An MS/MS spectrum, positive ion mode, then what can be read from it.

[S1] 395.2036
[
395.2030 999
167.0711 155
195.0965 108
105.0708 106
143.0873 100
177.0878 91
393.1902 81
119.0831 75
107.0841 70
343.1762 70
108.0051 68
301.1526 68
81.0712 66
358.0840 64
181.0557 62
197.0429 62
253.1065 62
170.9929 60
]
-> By mass alone: 105.0708 C8H9+. RT = 3.1 min

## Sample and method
Organism: Homo sapiens
Acquired on: maXis
Method: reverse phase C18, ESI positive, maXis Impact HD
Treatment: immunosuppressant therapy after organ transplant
Side: Left
Extract: methanol 100%
Material: face skin swab
Time: lab visit
Clinical group: transplant recipients, chronic illness
Dataset: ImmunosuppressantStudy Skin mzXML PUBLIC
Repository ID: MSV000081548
